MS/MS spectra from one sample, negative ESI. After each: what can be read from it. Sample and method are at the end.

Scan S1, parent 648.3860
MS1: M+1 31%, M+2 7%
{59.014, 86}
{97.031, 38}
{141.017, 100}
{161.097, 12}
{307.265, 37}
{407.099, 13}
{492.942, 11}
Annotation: Small ions: 97.031 C5H5O2-, 59.014 C2H3O2-. Observed at 10.1 min. Energy setting: 30.

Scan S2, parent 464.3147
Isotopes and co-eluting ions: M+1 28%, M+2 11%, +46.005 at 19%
{78.959, 44} (O3P-)
{97.029, 6} (C5H5O2-)
{140.012, 29} (C2H7NO4P-)
{152.996, 9} (C3H6O5P-)
{267.233, 6} (C17H31O2- (loss of C6H16NO4P))
{403.261, 21} (C21H40O5P- (loss of C2H7NO))
{464.315, 100} (C23H47NO6P- (precursor))
Annotation: Likely the lipid LPE O-18:1 (C23H48NO6P, [M-H]-). Confidence 0.78. Observed at 10.1 min. Energy setting: 30.

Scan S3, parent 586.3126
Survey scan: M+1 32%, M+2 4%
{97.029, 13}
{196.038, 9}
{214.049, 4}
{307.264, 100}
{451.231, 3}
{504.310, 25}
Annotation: Formula candidates: C29H49NO9P-, score 0.29. Observed at 10.1 min. Energy setting: 30.

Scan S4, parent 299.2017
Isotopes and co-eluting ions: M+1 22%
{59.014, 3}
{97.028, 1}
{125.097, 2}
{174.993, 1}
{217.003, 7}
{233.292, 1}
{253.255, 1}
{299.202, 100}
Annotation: Best ion formula, uncertain: C20H27O2-. Observed at 10.1 min. Energy setting: 30.

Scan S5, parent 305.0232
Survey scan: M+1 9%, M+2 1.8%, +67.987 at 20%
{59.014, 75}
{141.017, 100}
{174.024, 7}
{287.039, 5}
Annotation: Reads as salt cluster ion (C8H12O8Na3-). Confidence 0.96. Observed at 10.2 min. Energy setting: 30.

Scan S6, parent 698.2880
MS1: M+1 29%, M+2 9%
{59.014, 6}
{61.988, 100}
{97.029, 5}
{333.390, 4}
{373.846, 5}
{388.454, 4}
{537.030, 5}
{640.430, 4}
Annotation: Small ions: 59.014 C2H3O2-. Formula candidates: C29H48NO18-, score 0.28. Observed at 10.2 min. Energy setting: 30.

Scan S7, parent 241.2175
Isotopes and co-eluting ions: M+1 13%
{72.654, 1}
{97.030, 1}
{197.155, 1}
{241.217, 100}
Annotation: The ion is C15H29O2-. Observed at 10.2 min. Energy setting: 30.

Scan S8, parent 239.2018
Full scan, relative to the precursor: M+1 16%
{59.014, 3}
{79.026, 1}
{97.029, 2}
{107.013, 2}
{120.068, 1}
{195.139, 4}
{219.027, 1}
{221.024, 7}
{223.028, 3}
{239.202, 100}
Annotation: C15H27O2-; most likely C15H28O2 as [M-H]-. No structure assigned. Observed at 10.2 min. Energy setting: 30.

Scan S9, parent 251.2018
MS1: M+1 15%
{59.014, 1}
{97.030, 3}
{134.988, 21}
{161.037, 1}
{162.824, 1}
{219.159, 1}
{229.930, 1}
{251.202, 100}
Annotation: Small ions: 97.030 C5H5O2-, 59.014 C2H3O2-. Observed at 10.2 min. Energy setting: 30.

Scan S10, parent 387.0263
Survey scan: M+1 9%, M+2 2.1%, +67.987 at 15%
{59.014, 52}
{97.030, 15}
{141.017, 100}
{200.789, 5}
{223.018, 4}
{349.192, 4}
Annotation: Reads as salt cluster ion (C10H15O10Na4-). Confidence 0.85. Observed at 10.2 min. Energy setting: 30.

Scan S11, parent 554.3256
{59.014, 29} (C2H3O2-)
{72.107, 51}
{78.959, 14} (O3P-)
{97.030, 16} (C5H5O2-)
{186.800, 8}
{196.038, 17} (C5H11NO5P-)
{203.028, 9}
{255.233, 100} (C16H31O2-)
{322.327, 8}
{349.679, 8}
{357.280, 93} (C24H37O2- (loss of C5H12NO5P))
{480.302, 14} (C27H45O5P-•)
{480.355, 17}
{554.324, 15} (C29H49NO7P- (precursor))
Annotation: Likely the lipid LPE 24:5 (C29H50NO7P, [M-H]-). Confidence 0.78. The spectrum may be mixed. Observed at 10.3 min. Energy setting: 30.

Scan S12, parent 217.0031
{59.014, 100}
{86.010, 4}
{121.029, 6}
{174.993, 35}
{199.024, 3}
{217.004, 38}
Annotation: Precursor loses C2H2O to 174.993. Small ions: 59.014 C2H3O2-. Formula candidates: C6H6N2O5P-, score 0.13. The spectrum may be mixed. Observed at 10.3 min. Energy setting: 30.

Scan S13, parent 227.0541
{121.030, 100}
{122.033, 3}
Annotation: Formula candidates: C8H10F3O4-, score 0.11. The spectrum may be mixed. Observed at 10.3 min. Energy setting: 30.

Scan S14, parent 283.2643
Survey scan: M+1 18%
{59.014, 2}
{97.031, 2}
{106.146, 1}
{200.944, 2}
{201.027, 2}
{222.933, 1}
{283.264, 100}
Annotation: The ion is C18H35O2-. Observed at 10.4 min. Energy setting: 30.

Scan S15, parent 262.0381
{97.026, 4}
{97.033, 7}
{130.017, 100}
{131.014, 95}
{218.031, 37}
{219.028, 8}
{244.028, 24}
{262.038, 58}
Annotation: Reads as metal adduct ion. Confidence 0.60. Observed at 10.4 min. Energy setting: 30.

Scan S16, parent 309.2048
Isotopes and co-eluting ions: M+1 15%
{59.014, 13} (C2H3O2-)
{97.030, 3}
{227.202, 100} (C14H27O2- (loss of C2H3NaO2))
{309.205, 15} (C16H30NaO4- (precursor))
Annotation: Best ion formula, uncertain: C16H30NaO4-. This ion alone may not settle the call. Confidence 0.83. Observed at 10.4 min. Energy setting: 30.

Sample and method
Sample origin: Mus musculus
Mass spectrometer: Thermo Q Exactive Plus Orbitrap
Sample metadata: time: 48 hours after transfection; material: Neuro2A cells; method: negative ionization, reversed phase lipidomics; strain: N2A Piezo1 knockout cell line; chromatography: Reversed phase; Agilent InfinityLab Poroshell 120 EC-C18 (100 x 3mm,2.7um)
Dataset: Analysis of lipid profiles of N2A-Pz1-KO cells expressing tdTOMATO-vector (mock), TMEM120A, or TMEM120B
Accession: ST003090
